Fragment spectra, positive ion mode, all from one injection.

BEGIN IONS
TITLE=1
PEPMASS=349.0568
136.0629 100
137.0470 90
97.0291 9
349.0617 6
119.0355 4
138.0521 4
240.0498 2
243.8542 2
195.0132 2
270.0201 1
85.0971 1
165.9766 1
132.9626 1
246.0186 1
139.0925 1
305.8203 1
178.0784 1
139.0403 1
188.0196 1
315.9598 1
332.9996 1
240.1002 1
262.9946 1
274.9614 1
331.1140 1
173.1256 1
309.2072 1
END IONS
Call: Tentatively Inosine-5'-monophosphate, O=c1nc[nH]c2c1ncn2C1OC(COP(=O)(O)O)C(O)C1O (C10H13N4O8P, [M+H]+). (p = 0.66). RT 24 s.
Possible structures for C10H13N4O8P [M+H]+ (probability): Inosine-5'-monophosphate, O=c1nc[nH]c2c1ncn2C1OC(COP(=O)(O)O)C(O)C1O, p=0.66 | none of these, p=0.34
Assigned peaks: m/z 97.0291 C5H5O2+ | m/z 136.0629 C4H10NO4+

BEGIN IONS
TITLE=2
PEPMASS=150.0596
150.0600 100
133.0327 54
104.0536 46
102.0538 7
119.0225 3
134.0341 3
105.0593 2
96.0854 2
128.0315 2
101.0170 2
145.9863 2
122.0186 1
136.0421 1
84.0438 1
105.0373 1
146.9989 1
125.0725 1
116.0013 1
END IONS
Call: Likely Methionine, CSCCC(N)C(=O)O (C5H11NO2S, [M+H]+). A better scan would help confirm this. (p = 0.80). RT 23 s.
Possible structures for C5H11NO2S [M+H]+ (probability): Methionine, CSCCC(N)C(=O)O, p=0.80 | none of these, p=0.20
Assigned peaks: m/z 104.0536 C4H10NS+ (loss of CH2O2) | m/z 133.0327 C5H9O2S+ (loss of NH3) | m/z 150.0600 precursor

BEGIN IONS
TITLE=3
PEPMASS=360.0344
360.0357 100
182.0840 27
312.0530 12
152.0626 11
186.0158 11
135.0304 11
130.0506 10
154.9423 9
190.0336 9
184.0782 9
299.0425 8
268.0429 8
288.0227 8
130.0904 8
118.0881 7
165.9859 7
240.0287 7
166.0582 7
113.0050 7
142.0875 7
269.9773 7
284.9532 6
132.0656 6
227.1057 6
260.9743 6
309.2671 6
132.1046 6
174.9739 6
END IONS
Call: C11H15KNO10+; most likely C11H15NO10 as [M+K]+. No structure assigned. This ion alone may not settle the call. (p = 0.86). RT 23 s.
Assigned peaks: m/z 118.0881 C5H12NO2+ | m/z 130.0506 C5H8NO3+ | m/z 132.0656 C5H10NO3+ | m/z 135.0304 C4H7O5+ | m/z 142.0875 C7H12NO2+ | m/z 174.9739 CH3O10+ | m/z 182.0840 C9H12NO3+ | m/z 240.0287 C8H11KNO5+ | m/z 360.0357 precursor

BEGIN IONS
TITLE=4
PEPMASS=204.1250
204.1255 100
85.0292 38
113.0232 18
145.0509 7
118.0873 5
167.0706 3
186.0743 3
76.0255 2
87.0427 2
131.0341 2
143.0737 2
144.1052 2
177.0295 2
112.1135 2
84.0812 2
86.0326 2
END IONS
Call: Composition C9H18NO4+; not identified further. A better scan would help confirm this. (p = 0.96). RT 21 s.
Possible structures for C9H18NO4 [M+H]+ (probability): Acetylcarnitine, CC(=O)OC(CC(=O)O)C[N+](C)(C)C, p=0.30 | none of these, p=0.70
Assigned peaks: m/z 84.0812 C5H10N+ | m/z 85.0292 C4H5O2+ | m/z 112.1135 C7H14N+ (loss of C2H4O4) | m/z 118.0873 C5H12NO2+ (loss of C4H6O2) | m/z 131.0341 C5H7O4+ (loss of C4H11N) | m/z 145.0509 C6H9O4+ (loss of C3H9N) | m/z 204.1255 precursor

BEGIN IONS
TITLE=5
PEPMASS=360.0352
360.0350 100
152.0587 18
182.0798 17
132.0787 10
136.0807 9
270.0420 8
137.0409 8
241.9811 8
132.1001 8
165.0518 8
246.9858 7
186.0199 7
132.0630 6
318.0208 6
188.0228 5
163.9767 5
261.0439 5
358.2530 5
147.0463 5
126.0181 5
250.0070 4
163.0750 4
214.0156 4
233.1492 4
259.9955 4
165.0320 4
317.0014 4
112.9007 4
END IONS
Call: Ion formula probably C11H15KNO10+. This ion alone may not settle the call. RT 21 s.

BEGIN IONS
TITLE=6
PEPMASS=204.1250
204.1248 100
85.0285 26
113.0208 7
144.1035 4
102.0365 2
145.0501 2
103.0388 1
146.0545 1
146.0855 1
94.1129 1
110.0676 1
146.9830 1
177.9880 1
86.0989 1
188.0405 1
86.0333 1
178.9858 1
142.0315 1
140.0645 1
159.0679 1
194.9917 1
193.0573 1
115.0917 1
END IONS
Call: Composition C9H18NO4+; not identified further. A better scan would help confirm this. (p = 0.97). RT 20 s.
Possible structures for C9H18NO4 [M+H]+ (probability): Acetylcarnitine, CC(=O)OC(CC(=O)O)C[N+](C)(C)C, p=0.30 | none of these, p=0.70
Assigned peaks: m/z 85.0285 C4H5O2+ | m/z 103.0388 C4H7O3+ | m/z 144.1035 C7H14NO2+ (loss of C2H4O2) | m/z 145.0501 C6H9O4+ (loss of C3H9N) | m/z 204.1248 precursor

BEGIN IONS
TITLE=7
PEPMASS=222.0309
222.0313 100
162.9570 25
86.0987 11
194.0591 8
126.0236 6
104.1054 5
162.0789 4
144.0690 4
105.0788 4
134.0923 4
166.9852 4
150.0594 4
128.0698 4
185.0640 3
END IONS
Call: Ion formula probably C5H14KNO4P+. A better scan would help confirm this. RT 18 s.

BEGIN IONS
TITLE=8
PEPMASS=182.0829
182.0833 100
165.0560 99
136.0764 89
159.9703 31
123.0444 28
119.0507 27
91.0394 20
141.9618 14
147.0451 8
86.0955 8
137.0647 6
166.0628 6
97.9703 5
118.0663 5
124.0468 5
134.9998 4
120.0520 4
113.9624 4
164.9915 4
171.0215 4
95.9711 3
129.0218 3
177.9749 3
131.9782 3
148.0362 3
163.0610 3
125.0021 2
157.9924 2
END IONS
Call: Mass differences fit NH3 to 165.0560. By mass alone: 118.0663 C8H8N+. Formula: undetermined. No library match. RT 23 s.

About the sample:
Organism or sample type: Mus musculus
Mass spectrometer: Bruker impact HD (Q-TOF)
Preparation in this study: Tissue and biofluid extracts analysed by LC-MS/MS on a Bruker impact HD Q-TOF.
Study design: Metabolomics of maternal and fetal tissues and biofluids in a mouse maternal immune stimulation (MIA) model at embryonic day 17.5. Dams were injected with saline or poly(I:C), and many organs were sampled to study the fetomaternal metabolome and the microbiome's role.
Material: fetal brain
Time: embryonic day 17.5
Treatment: saline (vehicle control)
Dataset: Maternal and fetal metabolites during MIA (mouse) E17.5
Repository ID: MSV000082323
